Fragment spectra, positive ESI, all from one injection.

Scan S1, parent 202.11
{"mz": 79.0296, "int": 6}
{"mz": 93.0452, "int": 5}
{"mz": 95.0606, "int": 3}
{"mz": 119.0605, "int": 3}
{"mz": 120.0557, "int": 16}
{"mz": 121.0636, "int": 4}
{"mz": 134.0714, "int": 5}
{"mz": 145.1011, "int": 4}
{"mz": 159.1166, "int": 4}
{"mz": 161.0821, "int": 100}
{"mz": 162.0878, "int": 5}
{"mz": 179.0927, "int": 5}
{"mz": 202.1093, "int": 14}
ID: Fragments with one fitting formula: 161.0821 C8H9N4+, 120.0557 C6H6N3+, 93.0452 C5H5N2+, 79.0296 C4H3N2+. It comes off at 9.7 min.

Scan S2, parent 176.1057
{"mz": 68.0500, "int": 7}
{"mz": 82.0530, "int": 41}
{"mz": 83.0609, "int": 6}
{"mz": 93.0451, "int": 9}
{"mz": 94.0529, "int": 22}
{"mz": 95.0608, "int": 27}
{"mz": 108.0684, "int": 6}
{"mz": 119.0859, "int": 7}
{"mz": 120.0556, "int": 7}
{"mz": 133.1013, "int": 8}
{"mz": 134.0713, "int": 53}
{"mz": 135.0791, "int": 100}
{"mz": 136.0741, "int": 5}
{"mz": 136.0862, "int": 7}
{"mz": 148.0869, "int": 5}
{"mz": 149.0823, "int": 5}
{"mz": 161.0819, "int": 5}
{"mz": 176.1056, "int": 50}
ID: Fragments with one fitting formula: 161.0819 C8H9N4+, 149.0823 C7H9N4+, 148.0869 C8H10N3+, 134.0713 C7H8N3+, 120.0556 C6H6N3+, 119.0859 C9H11+, 68.0500 C4H6N+. It comes off at 9.7 min.

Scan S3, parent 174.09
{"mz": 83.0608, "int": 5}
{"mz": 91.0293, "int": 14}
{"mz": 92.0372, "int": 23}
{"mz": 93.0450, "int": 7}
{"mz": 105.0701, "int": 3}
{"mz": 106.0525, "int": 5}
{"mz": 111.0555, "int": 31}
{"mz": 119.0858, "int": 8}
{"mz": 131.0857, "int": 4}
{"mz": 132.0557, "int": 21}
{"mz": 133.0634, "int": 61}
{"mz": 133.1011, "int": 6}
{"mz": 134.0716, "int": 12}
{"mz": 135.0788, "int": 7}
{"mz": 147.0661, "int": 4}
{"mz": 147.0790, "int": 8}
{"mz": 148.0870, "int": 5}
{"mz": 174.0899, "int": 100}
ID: Fragments with one fitting formula: 134.0716 C7H8N3+, 132.0557 C7H6N3+, 131.0857 C10H11+, 119.0858 C9H11+, 105.0701 C8H9+. It comes off at 9.7 min.

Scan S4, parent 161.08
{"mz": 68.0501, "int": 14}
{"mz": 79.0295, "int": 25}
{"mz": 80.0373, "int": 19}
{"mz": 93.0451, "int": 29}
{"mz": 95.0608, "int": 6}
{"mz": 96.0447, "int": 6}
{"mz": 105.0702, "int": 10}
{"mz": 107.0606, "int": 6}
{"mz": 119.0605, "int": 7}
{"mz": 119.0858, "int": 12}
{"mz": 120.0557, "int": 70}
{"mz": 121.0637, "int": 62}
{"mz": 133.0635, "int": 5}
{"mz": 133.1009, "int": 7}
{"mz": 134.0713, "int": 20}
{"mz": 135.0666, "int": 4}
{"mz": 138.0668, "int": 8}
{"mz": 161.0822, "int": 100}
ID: Fragments with one fitting formula: 107.0606 C6H7N2+, 96.0447 C5H6NO+, 95.0608 C5H7N2+, 93.0451 C5H5N2+, 79.0295 C4H3N2+, 68.0501 C4H6N+. It comes off at 9.6 min.

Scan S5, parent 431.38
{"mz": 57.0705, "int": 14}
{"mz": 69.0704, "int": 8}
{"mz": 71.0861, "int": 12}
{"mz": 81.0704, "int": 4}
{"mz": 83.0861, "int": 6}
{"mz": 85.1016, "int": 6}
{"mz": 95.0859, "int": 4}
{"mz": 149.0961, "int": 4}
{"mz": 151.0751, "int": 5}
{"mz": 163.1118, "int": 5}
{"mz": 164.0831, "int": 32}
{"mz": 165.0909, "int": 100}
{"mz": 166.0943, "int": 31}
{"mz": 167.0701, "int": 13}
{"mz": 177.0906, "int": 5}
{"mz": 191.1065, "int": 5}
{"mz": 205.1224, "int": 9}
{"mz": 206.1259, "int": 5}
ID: Fragments with one fitting formula: 85.1016 C6H13+, 83.0861 C6H11+, 71.0861 C5H11+, 69.0704 C5H9+. It comes off at 9.7 min.

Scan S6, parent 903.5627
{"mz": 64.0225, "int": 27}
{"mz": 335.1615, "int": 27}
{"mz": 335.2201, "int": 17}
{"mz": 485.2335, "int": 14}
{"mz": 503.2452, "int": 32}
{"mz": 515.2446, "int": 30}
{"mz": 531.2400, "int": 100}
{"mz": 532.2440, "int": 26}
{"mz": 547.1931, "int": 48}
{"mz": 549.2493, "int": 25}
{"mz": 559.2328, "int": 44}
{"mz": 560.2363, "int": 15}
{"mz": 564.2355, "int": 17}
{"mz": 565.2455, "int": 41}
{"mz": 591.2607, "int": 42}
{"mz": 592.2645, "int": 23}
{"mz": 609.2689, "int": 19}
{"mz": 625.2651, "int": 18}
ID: Unassigned. It comes off at 9.7 min.

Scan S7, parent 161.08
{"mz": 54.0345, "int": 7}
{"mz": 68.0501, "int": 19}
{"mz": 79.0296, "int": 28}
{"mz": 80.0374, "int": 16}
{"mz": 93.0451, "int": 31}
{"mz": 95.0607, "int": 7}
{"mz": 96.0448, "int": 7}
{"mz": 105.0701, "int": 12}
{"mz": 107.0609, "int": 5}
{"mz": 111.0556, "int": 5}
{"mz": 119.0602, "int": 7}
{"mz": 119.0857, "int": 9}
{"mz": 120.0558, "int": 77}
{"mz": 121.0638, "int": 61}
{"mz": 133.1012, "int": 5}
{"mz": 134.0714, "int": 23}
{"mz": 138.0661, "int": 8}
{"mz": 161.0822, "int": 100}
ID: Fragments with one fitting formula: 119.0602 C7H7N2+, 107.0609 C6H7N2+, 96.0448 C5H6NO+, 95.0607 C5H7N2+, 93.0451 C5H5N2+, 79.0296 C4H3N2+, 68.0501 C4H6N+. It comes off at 9.6 min.

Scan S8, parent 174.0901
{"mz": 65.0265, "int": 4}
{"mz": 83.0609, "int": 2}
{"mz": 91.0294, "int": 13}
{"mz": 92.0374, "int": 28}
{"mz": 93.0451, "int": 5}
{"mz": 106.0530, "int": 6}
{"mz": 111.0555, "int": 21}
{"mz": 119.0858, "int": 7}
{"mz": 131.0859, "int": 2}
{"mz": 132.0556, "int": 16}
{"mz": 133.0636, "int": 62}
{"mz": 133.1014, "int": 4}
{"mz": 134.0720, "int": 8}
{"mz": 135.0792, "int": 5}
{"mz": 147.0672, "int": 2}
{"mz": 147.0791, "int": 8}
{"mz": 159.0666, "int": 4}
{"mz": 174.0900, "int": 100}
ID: Fragments with one fitting formula: 159.0666 C8H7N4+, 132.0556 C7H6N3+, 119.0858 C9H11+. It comes off at 9.7 min.

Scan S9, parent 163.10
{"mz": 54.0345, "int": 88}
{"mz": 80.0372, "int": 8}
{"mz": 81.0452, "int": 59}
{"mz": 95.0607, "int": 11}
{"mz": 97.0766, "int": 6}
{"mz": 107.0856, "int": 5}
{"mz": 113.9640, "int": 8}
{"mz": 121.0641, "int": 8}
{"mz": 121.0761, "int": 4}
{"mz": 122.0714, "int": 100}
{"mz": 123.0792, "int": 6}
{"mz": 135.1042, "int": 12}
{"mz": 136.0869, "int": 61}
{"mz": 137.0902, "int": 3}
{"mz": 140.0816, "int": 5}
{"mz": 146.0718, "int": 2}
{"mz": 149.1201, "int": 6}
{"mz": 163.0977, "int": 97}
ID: Fragments with one fitting formula: 107.0856 C8H11+, 95.0607 C5H7N2+, 81.0452 C4H5N2+. It comes off at 9.7 min.

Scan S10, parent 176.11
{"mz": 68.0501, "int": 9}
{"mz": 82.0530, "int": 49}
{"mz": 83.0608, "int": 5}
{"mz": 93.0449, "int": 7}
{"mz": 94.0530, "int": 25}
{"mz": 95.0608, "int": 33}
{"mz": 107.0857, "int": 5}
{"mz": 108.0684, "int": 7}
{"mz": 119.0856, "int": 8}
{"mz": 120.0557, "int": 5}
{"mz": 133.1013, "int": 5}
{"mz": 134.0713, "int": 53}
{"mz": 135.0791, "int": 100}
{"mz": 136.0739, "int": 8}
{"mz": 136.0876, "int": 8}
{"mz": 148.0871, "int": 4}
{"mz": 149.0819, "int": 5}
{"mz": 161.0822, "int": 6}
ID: Unknown. It comes off at 9.8 min.

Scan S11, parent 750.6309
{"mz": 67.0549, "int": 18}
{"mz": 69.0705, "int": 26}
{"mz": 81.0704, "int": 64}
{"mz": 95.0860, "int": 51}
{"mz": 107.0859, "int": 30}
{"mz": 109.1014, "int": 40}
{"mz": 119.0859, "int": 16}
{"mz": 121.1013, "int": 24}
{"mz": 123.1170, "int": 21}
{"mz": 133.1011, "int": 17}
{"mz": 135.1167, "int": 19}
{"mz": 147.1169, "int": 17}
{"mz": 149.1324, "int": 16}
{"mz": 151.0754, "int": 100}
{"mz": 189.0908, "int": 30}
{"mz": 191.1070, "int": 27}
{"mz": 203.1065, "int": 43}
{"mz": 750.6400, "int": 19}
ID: Fragments with one fitting formula: 147.1169 C11H15+, 123.1170 C9H15+, 119.0859 C9H11+, 109.1014 C8H13+, 107.0859 C8H11+, 95.0860 C7H11+, 81.0704 C6H9+, 69.0705 C5H9+. It comes off at 9.7 min.

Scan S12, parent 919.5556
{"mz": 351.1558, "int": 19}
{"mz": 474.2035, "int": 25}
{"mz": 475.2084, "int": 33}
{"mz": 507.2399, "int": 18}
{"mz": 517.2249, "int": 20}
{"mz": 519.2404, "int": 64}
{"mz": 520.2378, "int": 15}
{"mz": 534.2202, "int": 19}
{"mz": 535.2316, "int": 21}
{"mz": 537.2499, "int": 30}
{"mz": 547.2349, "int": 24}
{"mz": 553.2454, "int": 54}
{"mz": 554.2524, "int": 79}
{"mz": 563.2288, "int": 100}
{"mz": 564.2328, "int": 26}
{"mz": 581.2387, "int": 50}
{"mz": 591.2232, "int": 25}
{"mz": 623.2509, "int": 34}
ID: Unknown. It comes off at 9.7 min.

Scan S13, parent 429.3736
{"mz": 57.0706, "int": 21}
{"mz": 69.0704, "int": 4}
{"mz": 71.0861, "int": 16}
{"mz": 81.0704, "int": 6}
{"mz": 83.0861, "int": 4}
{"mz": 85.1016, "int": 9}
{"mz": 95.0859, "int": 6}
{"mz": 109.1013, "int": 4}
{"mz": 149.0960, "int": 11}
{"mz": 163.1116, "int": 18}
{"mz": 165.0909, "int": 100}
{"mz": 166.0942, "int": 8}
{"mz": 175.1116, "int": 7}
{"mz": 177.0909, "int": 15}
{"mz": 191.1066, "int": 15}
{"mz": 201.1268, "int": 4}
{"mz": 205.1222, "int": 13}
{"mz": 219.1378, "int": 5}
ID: Fragments with one fitting formula: 163.1116 C11H15O+, 149.0960 C10H13O+, 95.0859 C7H11+, 85.1016 C6H13+, 81.0704 C6H9+, 71.0861 C5H11+. It comes off at 9.6 min.

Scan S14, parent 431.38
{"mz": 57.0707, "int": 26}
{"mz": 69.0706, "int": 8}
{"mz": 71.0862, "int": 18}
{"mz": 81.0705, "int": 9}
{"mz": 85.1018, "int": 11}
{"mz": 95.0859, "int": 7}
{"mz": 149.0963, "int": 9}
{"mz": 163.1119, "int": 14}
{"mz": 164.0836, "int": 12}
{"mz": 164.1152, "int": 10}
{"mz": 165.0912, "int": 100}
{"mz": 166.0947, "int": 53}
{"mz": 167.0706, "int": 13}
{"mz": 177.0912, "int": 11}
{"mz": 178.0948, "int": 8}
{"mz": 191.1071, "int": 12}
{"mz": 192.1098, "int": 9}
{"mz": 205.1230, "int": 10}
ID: Fragments with one fitting formula: 167.0706 C9H11O3+, 165.0912 C10H13O2+, 163.1119 C11H15O+, 149.0963 C10H13O+, 95.0859 C7H11+, 85.1018 C6H13+, 81.0705 C6H9+. It comes off at 9.6 min.

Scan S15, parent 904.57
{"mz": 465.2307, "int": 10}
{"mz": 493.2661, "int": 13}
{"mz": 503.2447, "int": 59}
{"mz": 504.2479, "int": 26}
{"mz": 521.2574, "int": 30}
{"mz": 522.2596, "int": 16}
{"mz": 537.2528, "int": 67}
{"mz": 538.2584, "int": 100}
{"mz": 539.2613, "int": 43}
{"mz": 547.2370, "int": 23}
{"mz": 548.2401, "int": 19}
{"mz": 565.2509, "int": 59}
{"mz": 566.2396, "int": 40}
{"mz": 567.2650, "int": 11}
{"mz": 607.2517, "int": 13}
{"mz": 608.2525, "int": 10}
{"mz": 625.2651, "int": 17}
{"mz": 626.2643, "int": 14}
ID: Ion formula probably C55H75N4O7+. The selected precursor is its M+1 isotope peak. (p = 0.70). It comes off at 9.6 min.

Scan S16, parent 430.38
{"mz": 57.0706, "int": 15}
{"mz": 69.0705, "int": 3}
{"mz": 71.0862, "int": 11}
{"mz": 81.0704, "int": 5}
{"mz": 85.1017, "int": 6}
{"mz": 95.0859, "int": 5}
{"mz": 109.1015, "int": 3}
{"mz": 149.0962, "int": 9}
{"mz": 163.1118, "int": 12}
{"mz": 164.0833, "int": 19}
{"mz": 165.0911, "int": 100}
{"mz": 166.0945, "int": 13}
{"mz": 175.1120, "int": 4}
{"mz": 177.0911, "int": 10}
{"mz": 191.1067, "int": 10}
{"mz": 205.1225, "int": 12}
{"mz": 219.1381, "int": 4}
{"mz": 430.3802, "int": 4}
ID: Fragments with one fitting formula: 163.1118 C11H15O+, 149.0962 C10H13O+, 85.1017 C6H13+. It comes off at 9.6 min.

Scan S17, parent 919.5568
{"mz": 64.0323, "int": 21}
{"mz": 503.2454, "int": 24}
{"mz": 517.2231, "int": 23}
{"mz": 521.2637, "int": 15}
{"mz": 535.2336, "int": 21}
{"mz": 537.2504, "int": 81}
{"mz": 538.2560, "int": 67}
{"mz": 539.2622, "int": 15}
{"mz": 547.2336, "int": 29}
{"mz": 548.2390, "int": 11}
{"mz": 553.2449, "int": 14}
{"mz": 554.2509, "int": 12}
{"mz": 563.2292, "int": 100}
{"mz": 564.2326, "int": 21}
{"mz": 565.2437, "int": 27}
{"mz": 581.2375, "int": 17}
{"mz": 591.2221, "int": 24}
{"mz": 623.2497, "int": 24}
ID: Not annotated. It comes off at 9.7 min.

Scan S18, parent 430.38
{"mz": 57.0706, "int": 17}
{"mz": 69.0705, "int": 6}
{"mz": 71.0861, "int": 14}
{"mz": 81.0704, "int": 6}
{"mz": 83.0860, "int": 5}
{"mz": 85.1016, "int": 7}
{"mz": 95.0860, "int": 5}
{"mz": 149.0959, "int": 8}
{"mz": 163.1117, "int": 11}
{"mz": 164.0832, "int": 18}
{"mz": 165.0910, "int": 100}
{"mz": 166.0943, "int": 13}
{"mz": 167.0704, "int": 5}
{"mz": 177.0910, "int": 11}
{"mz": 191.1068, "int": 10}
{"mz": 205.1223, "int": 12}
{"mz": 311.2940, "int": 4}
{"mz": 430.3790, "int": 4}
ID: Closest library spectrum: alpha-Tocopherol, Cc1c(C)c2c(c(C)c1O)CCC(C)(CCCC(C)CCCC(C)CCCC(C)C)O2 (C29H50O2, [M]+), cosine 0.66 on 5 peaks; too weak to name it. Fragments with one fitting formula: 163.1117 C11H15O+, 149.0959 C10H13O+, 95.0860 C7H11+, 85.1016 C6H13+, 81.0704 C6H9+, 71.0861 C5H11+, 69.0705 C5H9+. It comes off at 9.7 min.

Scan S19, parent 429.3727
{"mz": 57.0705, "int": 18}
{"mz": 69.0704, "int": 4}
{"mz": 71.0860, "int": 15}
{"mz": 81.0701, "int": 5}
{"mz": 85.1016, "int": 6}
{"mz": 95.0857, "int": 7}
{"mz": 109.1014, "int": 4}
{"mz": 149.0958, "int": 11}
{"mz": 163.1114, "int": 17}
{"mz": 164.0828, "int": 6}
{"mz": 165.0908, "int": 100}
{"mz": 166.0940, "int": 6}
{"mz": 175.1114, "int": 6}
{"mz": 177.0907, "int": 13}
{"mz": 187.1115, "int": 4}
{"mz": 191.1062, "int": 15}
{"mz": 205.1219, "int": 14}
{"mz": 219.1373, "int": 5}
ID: Fragments with one fitting formula: 149.0958 C10H13O+, 95.0857 C7H11+, 85.1016 C6H13+, 81.0701 C6H9+, 71.0860 C5H11+. It comes off at 9.6 min.

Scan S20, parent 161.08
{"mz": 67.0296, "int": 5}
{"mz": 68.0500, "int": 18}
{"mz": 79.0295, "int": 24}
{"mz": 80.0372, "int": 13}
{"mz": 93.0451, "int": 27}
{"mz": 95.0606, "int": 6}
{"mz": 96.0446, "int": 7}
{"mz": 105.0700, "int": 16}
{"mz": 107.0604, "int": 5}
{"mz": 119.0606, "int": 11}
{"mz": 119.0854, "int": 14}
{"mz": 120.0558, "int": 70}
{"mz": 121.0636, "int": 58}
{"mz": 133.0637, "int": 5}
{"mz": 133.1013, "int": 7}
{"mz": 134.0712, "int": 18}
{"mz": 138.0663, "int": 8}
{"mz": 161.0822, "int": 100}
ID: Fragments with one fitting formula: 107.0604 C6H7N2+, 96.0446 C5H6NO+, 95.0606 C5H7N2+, 93.0451 C5H5N2+, 79.0295 C4H3N2+, 68.0500 C4H6N+, 67.0296 C3H3N2+. It comes off at 9.8 min.

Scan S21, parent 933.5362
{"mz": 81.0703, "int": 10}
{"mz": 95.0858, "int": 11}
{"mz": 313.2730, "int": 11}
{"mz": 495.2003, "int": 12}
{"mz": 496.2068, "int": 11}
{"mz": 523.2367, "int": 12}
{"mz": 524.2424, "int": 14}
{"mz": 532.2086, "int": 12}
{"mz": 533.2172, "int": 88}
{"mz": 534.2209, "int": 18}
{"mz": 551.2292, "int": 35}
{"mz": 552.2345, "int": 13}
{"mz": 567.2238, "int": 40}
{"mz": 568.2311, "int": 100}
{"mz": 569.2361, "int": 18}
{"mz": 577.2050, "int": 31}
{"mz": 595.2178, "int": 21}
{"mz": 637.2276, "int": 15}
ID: Fragments with one fitting formula: 95.0858 C7H11+, 81.0703 C6H9+. It comes off at 9.6 min.

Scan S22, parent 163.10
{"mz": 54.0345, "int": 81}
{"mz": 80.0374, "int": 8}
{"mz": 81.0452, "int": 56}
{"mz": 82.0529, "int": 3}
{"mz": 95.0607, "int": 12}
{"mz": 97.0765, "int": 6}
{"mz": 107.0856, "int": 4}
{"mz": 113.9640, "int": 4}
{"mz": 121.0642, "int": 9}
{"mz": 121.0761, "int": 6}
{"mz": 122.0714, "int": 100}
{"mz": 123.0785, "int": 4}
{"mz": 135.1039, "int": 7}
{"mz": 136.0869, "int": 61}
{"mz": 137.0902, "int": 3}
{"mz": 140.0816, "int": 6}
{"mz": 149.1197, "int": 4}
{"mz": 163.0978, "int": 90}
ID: Fragments with one fitting formula: 95.0607 C5H7N2+, 81.0452 C4H5N2+. It comes off at 9.7 min.

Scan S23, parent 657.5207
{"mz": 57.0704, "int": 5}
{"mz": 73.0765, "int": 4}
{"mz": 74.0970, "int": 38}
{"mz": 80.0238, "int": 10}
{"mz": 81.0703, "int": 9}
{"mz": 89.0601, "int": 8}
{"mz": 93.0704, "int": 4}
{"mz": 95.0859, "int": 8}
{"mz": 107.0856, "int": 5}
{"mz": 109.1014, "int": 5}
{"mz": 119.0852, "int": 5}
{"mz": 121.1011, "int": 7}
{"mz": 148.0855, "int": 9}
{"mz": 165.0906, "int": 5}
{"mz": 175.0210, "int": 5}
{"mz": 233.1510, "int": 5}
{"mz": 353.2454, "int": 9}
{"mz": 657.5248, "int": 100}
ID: Fragments with one fitting formula: 119.0852 C9H11+, 109.1014 C8H13+, 107.0856 C8H11+, 95.0859 C7H11+, 89.0601 C4H9O2+, 81.0703 C6H9+, 74.0970 C4H12N+, 57.0704 C4H9+. Often a marker: 89.0601 (polyethylene glycol unit); isomers are possible. It comes off at 9.6 min.

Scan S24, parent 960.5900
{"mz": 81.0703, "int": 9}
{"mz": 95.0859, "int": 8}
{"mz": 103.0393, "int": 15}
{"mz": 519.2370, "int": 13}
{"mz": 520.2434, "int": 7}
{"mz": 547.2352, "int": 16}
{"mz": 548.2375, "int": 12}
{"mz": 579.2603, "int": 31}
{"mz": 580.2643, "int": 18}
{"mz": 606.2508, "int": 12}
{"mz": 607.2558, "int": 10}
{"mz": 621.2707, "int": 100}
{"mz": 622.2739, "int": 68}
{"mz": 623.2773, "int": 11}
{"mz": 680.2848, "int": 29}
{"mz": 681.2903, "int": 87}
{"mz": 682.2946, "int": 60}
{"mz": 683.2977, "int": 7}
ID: Fragments with one fitting formula: 103.0393 C4H7O3+, 95.0859 C7H11+, 81.0703 C6H9+. It comes off at 9.7 min.

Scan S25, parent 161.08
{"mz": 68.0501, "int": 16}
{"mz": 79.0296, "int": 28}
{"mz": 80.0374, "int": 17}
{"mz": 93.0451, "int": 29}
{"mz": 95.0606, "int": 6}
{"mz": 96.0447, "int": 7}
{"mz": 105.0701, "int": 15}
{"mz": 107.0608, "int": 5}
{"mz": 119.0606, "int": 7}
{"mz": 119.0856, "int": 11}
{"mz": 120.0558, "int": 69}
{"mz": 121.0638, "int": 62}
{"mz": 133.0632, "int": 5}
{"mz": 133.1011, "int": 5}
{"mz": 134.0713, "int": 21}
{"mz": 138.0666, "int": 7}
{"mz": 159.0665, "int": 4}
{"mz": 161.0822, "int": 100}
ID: Fragments with one fitting formula: 107.0608 C6H7N2+, 96.0447 C5H6NO+, 95.0606 C5H7N2+, 93.0451 C5H5N2+, 79.0296 C4H3N2+, 68.0501 C4H6N+. It comes off at 9.7 min.

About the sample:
Species: Euphorbiaceae
Instrument: Q-Exactive Plus
Preparation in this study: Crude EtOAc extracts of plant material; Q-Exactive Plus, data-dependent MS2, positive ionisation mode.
Method: Q-Exactive Plus, ddMS2, positive mode
Material: plant crude extract
Setting: New Caledonia
Extract: ethyl acetate
Title: New Caledonian Euphorbiaceae part1
